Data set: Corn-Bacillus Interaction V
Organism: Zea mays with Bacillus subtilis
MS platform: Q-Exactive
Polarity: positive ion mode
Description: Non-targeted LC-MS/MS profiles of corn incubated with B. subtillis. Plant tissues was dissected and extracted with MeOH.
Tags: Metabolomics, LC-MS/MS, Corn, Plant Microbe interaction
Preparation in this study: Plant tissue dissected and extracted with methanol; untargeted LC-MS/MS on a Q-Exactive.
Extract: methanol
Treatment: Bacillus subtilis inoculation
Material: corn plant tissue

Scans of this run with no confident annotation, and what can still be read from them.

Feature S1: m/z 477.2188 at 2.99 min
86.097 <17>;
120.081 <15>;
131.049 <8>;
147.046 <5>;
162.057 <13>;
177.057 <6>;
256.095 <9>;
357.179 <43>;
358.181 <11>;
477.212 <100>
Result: Small ions: 120.081 C8H10N+, 86.097 C5H12N+. Often a marker: 120.081 (phenylalanine immonium), 86.097 (leucine or isoleucine immonium); isomers are possible. Formula: undetermined. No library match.

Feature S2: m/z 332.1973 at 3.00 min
86.097 <23> [C5H12N+];
132.081 <4> [C9H10N+];
141.102 <6> [C7H13N2O+ (loss of C11H13NO2)];
159.092 <5> [C10H11N2+ (loss of C8H15NO3)];
160.076 <22> [C10H10NO+ (loss of C8H16N2O2)];
202.086 <100> [C12H12NO2+ (loss of C6H14N2O)];
203.090 <15>;
219.113 <53> [C12H15N2O2+ (loss of C6H11NO)];
220.116 <9>;
332.196 <8> [C18H26N3O3+ precursor]
Result: [M+H]+ of C18H25N3O3; a weak lead is COC(=O)C(Cc1c[nH]c2ccccc12)NC(=O)C(N)CC(C)C or something close to it. Class: Carboxylic acids and derivatives. (p = 0.61).
Candidates for C18H25N3O3 [M+H]+, with the chance of each: COC(=O)C(Cc1c[nH]c2ccccc12)NC(=O)C(N)CC(C)C (0.61) | CCC(C)C(N)C(=O)NC(Cc1c[nH]c2ccccc12)C(=O)OC (0.18) | something else (0.21)

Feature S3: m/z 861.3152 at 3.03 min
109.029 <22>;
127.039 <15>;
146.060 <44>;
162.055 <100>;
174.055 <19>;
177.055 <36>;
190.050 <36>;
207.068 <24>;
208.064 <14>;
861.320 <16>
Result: Small ions: 127.039 C6H7O3+. Formula: undetermined. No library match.

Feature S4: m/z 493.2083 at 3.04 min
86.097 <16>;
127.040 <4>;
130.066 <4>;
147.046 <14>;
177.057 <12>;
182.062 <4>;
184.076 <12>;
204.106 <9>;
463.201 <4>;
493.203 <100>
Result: Small ions: 86.097 C5H12N+. Formula: undetermined. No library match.

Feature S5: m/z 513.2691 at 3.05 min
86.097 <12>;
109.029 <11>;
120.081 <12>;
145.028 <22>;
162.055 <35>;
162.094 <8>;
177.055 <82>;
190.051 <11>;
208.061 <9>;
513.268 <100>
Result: Small ions: 120.081 C8H10N+, 109.029 C6H5O2+, 86.097 C5H12N+. Often a marker: 86.097 (leucine or isoleucine immonium); isomers are possible. Formula: undetermined. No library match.

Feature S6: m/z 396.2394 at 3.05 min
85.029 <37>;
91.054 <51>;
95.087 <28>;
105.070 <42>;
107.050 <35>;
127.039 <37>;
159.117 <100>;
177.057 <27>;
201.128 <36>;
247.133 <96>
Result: Small ions: 159.117 C12H15+, 127.039 C6H7O3+, 105.070 C8H9+, 91.054 C7H7+, 85.029 C4H5O2+. Often a marker: 91.054 (benzyl or tropylium); isomers are possible. Formula: undetermined. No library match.

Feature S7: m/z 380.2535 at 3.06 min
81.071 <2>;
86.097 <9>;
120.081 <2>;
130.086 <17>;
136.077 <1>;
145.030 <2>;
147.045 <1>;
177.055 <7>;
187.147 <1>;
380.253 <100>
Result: Small ions: 120.081 C8H10N+, 86.097 C5H12N+, 81.071 C6H9+. Often a marker: 86.097 (leucine or isoleucine immonium); isomers are possible. Formula: undetermined. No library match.

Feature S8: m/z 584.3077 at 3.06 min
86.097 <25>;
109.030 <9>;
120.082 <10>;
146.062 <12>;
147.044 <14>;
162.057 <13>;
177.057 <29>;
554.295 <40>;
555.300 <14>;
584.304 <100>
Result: Small ions: 86.097 C5H12N+. Often a marker: 86.097 (leucine or isoleucine immonium); isomers are possible. Formula: undetermined. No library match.

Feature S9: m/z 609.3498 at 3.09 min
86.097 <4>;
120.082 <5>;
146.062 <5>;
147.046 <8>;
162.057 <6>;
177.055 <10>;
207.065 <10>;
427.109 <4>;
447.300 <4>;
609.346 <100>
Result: Neutral losses: C6H10O5 to 447.300. Small ions: 86.097 C5H12N+. Often a marker: 86.097 (leucine or isoleucine immonium); isomers are possible. Formula: undetermined. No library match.

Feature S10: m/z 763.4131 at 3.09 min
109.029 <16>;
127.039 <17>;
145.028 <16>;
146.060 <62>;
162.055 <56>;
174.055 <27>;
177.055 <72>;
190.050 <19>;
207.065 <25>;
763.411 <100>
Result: Formula: undetermined. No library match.

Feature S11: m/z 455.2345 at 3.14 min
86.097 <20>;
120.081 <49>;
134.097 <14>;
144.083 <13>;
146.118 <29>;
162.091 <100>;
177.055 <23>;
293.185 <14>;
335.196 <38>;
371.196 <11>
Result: Small ions: 134.097 C9H12N+, 120.081 C8H10N+, 86.097 C5H12N+. Often a marker: 120.081 (phenylalanine immonium), 86.097 (leucine or isoleucine immonium); isomers are possible. Formula: undetermined. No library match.

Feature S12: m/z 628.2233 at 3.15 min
81.034 <19> [C5H5O+];
85.028 <27> [C4H5O2+];
97.028 <27> [C5H5O2+];
99.044 <14> [C5H7O2+];
109.028 <67> [C6H5O2+];
127.039 <100> [C6H7O3+];
141.018 <16> [C6H5O4+];
145.051 <16>;
177.055 <16> [C10H9O3+];
357.082 <16> [C15H17O10+]
Result: Likely formula C28H34O15 ([M+NH4]+, ion C28H38NO15+). (p = 0.75)

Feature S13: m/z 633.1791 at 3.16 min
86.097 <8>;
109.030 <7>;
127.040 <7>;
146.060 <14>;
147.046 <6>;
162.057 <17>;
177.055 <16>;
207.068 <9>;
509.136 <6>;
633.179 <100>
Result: Small ions: 86.097 C5H12N+. Often a marker: 86.097 (leucine or isoleucine immonium); isomers are possible. Formula: undetermined. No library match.

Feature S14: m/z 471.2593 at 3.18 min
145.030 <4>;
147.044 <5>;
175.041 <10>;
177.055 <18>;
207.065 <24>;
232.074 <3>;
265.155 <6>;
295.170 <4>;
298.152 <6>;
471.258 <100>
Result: Formula: undetermined. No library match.

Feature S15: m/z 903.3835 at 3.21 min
109.030 <5>;
146.060 <11> [C9H8NO+];
162.055 <24> [C9H8NO2+];
175.039 <4> [C10H7O3+];
177.055 <12> [C10H9O3+];
190.050 <8> [C10H8NO3+];
207.065 <11>;
208.064 <5>;
463.184 <100>;
464.187 <28>
Result: [2M+Na]+ of C24H28N2O6; best candidate, uncertain: Diferuloyl putrescine, COc1cc(C=CC(=O)NCCCCNC(=O)C=Cc2ccc(O)c(OC)c2)ccc1O. This ion alone may not settle the call. (p = 0.53)

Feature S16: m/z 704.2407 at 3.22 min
109.028 <11> [C6H5O2+];
127.039 <6> [C6H7O3+];
145.028 <8> [C9H5O2+];
146.060 <5>;
162.055 <9> [C9H8NO2+];
177.033 <4>;
177.055 <100> [C10H9O3+];
178.058 <11>;
207.065 <5> [C11H11O4+];
381.118 <3>
Result: Likely formula C30H38O18 ([M+NH4]+, ion C30H42NO18+). (p = 0.82).
Candidates for C30H38O18 [M+NH4]+, with the chance of each: COc1cc(C=CC(=O)OCC2OC(COC(C)=O)(OC3OC(COC(C)=O)C(OC(C)=O)C(O)C3OC(C)=O)C(O)C2O)ccc1O (0.11) | COc1cc(C=CC(=O)OC2C(O)C(CO)OC2(COC(C)=O)OC2OC(COC(C)=O)C(O)C(OC(C)=O)C2OC(C)=O)ccc1O (0.06) | COc1cc(C=CC(=O)OCC2OC(COC(C)=O)(OC3OC(COC(C)=O)C(OC(C)=O)C(OC(C)=O)C3O)C(O)C2O)ccc1O (in silico) (0.03) | something else (0.80)

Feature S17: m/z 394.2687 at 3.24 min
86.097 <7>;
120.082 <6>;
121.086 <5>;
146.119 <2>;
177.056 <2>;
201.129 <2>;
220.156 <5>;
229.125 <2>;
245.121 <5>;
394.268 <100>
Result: The ion is C19H37N3NaO4+. This ion alone may not settle the call.

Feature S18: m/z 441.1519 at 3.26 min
86.097 <6>;
145.028 <27> [C9H5O2+];
177.055 <100> [C10H9O3+];
178.058 <14>;
232.070 <5>;
248.132 <4>;
265.154 <29>;
266.162 <5>
Result: Best ion formula, uncertain: C22H26NaO8+. This scan alone may not settle the call. (p = 0.75)

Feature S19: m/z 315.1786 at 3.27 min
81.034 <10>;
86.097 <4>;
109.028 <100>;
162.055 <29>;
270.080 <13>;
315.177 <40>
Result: Small ions: 81.034 C5H5O+. Tentative formulas, best first: C16H27O6+ (score 0.18, explains 42%). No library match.

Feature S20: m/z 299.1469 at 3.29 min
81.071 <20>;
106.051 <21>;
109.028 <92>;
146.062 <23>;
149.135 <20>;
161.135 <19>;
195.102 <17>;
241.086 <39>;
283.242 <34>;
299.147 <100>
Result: Small ions: 81.071 C6H9+. Formula: undetermined. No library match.

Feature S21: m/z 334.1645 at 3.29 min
86.097 <7> [C5H12N+];
109.029 <19> [C6H5O2+];
146.060 <100> [C9H8NO+ (loss of C9H16O4)];
162.055 <62> [C9H8NO2+ (loss of C9H16O3)];
163.060 <9>;
174.055 <25> [C10H8NO2+ (loss of C8H16O3)];
192.065 <18> [C10H10NO3+ (loss of C8H14O2)];
211.112 <11> [C15H15O+ (loss of C3H9NO4)];
229.122 <88> [C15H17O2+ (loss of C3H7NO3)];
230.126 <15>
Result: Likely formula C18H23NO5 ([M+H]+, ion C18H24NO5+). (p = 0.73)

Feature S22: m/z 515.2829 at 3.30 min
145.028 <25> [C9H5O2+];
146.061 <4>;
147.045 <8>;
162.057 <12>;
177.055 <100> [C10H9O3+];
178.060 <12>;
353.236 <8>;
414.245 <11>;
471.257 <23>;
515.281 <75> [C24H44NaO10+ precursor]
Result: Best ion formula, uncertain: C24H44NaO10+. This scan alone may not settle the call. (p = 0.71)

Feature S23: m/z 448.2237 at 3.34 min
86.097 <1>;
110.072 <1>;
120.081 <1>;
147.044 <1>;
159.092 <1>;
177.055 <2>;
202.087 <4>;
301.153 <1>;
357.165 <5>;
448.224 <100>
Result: Small ions: 120.081 C8H10N+, 86.097 C5H12N+. Often a marker: 120.081 (phenylalanine immonium), 86.097 (leucine or isoleucine immonium); isomers are possible. Formula: undetermined. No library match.

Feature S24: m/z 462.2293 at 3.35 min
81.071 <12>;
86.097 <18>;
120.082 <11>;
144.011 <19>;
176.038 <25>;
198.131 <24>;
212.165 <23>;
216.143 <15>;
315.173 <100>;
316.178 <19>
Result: Small ions: 86.097 C5H12N+, 81.071 C6H9+. Often a marker: 86.097 (leucine or isoleucine immonium); isomers are possible. Formula: undetermined. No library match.

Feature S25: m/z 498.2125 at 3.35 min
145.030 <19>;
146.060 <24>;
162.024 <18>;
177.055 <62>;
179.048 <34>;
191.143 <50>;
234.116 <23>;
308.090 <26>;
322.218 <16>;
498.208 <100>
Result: Formula: undetermined. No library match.

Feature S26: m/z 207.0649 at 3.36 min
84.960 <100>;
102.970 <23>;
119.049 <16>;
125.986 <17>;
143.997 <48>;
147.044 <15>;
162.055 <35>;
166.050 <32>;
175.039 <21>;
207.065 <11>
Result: Reads as calcium adduct ion (CaC5H15N2O4+). (p = 0.87)

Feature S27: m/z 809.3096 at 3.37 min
145.030 <26>;
146.060 <32> [C9H8NO+];
162.055 <56> [C9H8NO2+];
175.039 <29> [C10H7O3+];
177.055 <100> [C10H9O3+];
178.058 <14>;
190.050 <23> [C10H8NO3+];
207.065 <69> [C11H11O4+];
265.154 <31> [C14H21N2O3+];
441.202 <14> [C24H29N2O6+]
Result: Best ion formula, uncertain: C41H49N2O15+. This scan alone may not settle the call. (p = 0.79)

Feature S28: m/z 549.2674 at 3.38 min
86.097 <13> [C5H12N+];
147.046 <13>;
177.057 <18> [C13H7N+•];
181.052 <8>;
213.130 <11>;
448.220 <19> [C24H31N3NaO4+ (loss of C4H7NO2)];
449.234 <10>;
505.242 <51>;
506.245 <25>;
549.268 <100> [C28H38N4NaO6+ precursor]
Result: Likely formula C28H38N4O6 ([M+Na]+, ion C28H38N4NaO6+). Class: Polypeptides. This ion alone may not settle the call. (p = 0.87)

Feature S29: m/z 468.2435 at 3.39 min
85.029 <43> [C4H5O2+];
86.097 <24>;
97.029 <26> [C5H5O2+];
103.039 <57> [C4H7O3+];
127.039 <100> [C6H7O3+];
145.050 <65> [C6H9O4+];
163.060 <35> [C6H11O5+];
177.055 <45> [C10H9O3+];
183.149 <34>;
211.148 <36> [C16H19+]
Result: The ion is C20H38NO11+. This scan alone may not settle the call. (p = 0.97)

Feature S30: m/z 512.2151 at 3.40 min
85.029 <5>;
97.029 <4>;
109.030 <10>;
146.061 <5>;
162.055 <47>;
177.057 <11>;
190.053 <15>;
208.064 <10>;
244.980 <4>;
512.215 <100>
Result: Small ions: 97.029 C5H5O2+, 85.029 C4H5O2+. Formula: undetermined. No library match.
